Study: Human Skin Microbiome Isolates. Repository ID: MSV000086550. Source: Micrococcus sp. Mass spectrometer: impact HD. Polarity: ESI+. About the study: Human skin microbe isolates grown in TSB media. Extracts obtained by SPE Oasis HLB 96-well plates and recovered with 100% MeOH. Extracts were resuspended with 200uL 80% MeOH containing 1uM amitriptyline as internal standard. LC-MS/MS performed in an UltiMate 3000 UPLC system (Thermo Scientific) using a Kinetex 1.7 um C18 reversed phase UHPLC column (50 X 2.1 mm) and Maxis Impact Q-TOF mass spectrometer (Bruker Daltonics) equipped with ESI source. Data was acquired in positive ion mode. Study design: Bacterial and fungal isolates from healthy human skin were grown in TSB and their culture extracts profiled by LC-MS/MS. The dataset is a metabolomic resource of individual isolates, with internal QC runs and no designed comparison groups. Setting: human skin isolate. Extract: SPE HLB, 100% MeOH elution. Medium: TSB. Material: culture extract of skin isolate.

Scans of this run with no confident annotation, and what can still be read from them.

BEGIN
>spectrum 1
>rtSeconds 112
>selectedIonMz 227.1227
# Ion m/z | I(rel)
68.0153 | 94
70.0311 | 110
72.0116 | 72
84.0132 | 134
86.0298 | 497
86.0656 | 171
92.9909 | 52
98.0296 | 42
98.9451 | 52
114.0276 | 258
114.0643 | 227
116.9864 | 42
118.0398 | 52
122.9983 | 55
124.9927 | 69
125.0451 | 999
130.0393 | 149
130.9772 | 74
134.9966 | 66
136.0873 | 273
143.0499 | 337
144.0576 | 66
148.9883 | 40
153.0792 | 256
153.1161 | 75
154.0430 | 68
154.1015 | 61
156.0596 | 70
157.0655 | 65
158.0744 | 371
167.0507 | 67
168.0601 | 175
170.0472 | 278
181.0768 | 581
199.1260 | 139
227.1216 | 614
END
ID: Formula: undetermined. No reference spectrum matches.

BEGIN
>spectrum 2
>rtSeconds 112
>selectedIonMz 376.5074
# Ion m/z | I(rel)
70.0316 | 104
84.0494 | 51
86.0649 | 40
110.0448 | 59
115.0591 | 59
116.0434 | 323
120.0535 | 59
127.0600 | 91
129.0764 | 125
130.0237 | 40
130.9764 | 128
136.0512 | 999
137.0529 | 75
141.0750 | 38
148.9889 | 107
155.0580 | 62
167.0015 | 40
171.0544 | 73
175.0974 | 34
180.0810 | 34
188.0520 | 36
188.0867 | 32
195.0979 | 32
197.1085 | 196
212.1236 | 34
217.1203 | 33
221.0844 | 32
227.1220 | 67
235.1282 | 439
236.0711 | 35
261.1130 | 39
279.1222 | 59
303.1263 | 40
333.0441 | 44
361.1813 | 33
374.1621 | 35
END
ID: Likely inorganic or metal-containing ion. This scan alone may not settle the call.

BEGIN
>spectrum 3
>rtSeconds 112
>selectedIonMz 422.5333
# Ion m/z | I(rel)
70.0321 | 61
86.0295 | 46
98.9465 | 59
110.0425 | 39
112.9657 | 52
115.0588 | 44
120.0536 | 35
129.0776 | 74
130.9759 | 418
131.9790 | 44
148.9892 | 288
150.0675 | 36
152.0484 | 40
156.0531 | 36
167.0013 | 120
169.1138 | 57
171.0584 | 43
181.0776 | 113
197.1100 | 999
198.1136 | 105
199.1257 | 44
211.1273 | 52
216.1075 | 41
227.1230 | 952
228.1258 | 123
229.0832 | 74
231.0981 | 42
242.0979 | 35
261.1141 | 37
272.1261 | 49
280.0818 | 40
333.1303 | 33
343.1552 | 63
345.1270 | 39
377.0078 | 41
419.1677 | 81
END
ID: Likely inorganic or metal-containing ion. This scan alone may not settle the call.

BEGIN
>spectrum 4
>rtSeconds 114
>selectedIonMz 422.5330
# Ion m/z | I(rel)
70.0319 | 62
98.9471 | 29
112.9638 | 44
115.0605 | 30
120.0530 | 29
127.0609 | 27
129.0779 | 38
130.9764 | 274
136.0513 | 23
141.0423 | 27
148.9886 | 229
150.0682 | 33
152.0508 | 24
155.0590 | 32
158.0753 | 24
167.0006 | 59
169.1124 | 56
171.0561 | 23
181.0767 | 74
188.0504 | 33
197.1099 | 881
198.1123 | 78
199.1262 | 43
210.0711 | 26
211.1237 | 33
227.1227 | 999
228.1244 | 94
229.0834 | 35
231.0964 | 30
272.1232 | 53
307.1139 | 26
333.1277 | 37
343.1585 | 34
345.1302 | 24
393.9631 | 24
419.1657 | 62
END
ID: Likely inorganic or metal-containing ion. This scan alone may not settle the call.

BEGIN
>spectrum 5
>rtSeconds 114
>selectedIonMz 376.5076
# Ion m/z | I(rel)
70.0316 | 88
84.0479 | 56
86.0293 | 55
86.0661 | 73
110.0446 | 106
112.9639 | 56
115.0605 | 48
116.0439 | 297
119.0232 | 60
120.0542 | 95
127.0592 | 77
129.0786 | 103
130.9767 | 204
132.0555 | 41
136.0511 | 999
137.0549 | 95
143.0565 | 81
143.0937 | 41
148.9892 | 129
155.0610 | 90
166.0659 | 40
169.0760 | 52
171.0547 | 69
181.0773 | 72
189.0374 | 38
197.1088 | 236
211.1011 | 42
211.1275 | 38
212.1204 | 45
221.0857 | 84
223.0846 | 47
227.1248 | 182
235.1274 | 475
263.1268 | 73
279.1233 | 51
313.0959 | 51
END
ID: Likely inorganic or metal-containing ion. This scan alone may not settle the call.

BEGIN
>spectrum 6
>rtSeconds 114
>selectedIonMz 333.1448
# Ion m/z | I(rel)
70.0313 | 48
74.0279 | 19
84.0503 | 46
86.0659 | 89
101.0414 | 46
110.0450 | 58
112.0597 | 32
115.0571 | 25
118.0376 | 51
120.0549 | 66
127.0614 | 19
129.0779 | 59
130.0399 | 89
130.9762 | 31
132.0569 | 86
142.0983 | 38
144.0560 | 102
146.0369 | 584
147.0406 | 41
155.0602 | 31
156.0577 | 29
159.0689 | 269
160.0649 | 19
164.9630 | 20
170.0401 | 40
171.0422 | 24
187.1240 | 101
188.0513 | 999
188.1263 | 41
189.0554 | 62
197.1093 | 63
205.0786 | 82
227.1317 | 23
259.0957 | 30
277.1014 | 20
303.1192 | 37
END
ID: Low-mass fragments fit 144.0560 C8H6N3+, 130.0399 C7H4N3+. Formula: undetermined. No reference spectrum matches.

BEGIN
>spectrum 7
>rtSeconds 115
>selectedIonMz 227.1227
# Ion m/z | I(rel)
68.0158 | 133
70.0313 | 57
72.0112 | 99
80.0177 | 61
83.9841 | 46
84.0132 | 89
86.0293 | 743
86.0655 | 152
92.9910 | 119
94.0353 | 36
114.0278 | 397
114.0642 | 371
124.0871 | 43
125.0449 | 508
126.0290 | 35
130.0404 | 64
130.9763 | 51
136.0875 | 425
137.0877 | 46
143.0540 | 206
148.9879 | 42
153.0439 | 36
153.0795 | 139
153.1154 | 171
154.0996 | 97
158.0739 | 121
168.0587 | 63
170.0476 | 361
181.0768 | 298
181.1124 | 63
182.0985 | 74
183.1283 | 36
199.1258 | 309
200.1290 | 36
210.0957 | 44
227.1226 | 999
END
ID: Formula: undetermined. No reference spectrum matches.

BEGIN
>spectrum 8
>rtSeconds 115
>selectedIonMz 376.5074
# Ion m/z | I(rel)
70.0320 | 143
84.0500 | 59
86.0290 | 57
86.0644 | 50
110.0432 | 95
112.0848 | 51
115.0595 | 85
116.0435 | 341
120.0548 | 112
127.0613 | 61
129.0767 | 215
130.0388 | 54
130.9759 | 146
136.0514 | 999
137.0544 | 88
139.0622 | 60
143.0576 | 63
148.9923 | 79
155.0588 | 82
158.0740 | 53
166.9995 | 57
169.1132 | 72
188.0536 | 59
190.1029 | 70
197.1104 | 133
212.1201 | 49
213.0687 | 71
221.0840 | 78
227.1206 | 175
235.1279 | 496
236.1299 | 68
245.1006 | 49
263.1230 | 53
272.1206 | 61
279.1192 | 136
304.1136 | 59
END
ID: Likely inorganic or metal-containing ion. This scan alone may not settle the call.

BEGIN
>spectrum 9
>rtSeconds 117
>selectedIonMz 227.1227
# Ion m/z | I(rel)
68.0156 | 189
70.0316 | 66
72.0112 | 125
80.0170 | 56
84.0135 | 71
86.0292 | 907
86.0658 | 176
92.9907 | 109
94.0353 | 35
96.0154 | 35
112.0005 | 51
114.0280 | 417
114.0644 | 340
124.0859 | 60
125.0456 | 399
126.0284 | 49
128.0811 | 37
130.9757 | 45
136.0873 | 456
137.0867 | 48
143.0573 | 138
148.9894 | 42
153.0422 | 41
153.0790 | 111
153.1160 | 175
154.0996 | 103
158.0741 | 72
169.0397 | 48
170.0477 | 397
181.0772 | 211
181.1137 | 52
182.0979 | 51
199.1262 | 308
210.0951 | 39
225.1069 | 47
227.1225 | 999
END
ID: Mass differences fit CO to 199.1262. Formula: undetermined. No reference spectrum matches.

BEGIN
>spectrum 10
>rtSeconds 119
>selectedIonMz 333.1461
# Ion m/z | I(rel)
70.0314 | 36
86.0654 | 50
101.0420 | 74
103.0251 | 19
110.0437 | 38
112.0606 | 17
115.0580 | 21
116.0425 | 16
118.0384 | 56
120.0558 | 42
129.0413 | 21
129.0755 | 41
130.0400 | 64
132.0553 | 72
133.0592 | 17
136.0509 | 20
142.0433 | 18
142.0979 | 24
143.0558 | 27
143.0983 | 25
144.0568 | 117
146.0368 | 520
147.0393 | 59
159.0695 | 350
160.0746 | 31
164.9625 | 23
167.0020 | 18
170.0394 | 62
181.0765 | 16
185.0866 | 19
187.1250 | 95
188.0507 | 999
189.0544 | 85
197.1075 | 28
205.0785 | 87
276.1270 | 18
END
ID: Low-mass fragments fit 132.0553 C7H6N3+, 130.0400 C7H4N3+. Formula: undetermined. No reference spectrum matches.

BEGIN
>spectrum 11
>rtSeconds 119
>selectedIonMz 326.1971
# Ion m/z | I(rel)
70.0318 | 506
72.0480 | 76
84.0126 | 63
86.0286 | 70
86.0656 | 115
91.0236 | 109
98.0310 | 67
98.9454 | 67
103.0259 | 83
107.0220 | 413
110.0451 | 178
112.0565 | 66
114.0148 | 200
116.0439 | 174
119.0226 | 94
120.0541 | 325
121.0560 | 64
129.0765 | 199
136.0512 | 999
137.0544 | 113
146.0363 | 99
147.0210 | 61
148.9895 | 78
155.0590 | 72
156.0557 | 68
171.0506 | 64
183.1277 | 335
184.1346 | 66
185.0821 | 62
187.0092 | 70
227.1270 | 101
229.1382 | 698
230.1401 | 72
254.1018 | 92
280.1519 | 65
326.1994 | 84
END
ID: Low-mass fragments fit 156.0557 C9H6N3+. Formula: undetermined. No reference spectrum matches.

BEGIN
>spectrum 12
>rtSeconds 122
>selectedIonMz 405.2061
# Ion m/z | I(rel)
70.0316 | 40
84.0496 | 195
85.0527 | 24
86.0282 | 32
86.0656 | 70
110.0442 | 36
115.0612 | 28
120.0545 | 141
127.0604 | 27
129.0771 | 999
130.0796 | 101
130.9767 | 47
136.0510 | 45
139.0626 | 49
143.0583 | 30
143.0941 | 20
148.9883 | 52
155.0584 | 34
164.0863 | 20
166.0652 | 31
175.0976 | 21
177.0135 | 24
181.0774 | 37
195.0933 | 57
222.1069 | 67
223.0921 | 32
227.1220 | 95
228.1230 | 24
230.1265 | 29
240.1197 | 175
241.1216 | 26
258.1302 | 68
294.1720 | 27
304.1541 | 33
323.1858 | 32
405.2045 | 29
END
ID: Likely magnesium adduct ion: MgC14H34N2O8Na+.

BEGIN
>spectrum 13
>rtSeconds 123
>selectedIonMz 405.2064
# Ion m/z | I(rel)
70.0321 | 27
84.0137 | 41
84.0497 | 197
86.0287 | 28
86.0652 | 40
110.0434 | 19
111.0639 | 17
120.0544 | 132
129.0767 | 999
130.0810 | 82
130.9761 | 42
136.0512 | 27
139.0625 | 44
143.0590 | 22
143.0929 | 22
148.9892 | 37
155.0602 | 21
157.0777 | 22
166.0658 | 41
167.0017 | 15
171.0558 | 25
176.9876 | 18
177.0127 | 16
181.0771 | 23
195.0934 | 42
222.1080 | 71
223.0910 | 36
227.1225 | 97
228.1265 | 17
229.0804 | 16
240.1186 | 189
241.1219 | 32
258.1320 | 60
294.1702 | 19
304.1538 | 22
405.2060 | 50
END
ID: Likely magnesium adduct ion: MgC14H34N2O8Na+.

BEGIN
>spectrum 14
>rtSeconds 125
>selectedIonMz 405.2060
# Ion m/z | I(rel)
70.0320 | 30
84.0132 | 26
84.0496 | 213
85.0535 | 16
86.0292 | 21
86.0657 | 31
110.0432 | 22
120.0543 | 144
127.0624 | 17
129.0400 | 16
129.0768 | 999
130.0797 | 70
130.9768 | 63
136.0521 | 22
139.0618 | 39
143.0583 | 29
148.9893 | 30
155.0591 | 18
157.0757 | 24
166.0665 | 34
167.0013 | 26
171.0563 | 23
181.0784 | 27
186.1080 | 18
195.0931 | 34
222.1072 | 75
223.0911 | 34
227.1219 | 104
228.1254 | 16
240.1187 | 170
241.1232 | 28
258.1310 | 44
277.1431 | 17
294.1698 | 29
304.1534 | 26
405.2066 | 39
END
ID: Likely magnesium adduct ion: MgC14H34N2O8Na+.

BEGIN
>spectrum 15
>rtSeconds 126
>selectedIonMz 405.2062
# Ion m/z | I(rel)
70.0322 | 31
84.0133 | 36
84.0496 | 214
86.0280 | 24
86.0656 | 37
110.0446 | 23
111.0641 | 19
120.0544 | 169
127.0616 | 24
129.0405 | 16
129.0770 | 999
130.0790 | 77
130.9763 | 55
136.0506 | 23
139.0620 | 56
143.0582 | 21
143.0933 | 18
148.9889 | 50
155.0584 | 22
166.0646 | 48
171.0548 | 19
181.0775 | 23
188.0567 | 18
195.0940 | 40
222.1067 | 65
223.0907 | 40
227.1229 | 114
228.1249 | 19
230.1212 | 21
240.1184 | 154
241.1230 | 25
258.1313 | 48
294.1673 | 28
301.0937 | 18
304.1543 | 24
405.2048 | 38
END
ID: Likely magnesium adduct ion: MgC14H34N2O8Na+.

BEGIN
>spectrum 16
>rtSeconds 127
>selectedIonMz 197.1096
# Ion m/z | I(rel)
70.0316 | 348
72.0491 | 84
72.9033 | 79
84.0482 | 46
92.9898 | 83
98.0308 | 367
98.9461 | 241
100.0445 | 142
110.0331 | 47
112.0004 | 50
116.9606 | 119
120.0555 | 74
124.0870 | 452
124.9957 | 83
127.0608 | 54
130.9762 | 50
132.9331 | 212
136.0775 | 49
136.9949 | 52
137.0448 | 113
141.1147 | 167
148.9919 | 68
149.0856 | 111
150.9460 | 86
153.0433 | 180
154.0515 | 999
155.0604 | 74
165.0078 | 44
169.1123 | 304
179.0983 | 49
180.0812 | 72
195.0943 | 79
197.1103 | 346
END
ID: Formula: undetermined. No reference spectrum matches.
